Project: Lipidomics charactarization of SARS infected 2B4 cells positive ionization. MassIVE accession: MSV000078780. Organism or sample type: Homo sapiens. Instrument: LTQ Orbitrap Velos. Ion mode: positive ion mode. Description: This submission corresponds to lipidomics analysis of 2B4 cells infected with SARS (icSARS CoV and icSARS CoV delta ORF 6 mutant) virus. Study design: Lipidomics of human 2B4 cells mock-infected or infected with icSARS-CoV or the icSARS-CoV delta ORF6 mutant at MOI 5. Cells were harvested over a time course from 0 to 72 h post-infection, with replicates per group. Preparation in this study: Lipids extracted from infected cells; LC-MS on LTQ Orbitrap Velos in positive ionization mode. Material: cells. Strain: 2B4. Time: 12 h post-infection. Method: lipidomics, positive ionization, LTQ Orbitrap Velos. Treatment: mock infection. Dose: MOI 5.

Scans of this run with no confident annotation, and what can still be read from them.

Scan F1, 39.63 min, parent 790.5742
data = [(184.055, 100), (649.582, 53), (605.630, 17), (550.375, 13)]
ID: Ion formula probably C46H81NO7P+. A better scan would help confirm this. Some main peaks are unassigned, so the spectrum may be mixed.

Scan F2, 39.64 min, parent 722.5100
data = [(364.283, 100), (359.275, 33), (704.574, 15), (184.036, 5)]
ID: Composition C41H73NO7P+; not identified further. Likely class: Glycerophospholipids. A better scan would help confirm this. Confidence 0.98.
Peaks:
184.036 = C4H11NO5P+
364.283 = C22H38NO3+

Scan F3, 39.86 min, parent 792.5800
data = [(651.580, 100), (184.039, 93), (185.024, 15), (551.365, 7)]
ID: Ion formula probably C46H81NO7P+. The selected precursor is its M+2 isotope peak. Confidence 0.54.
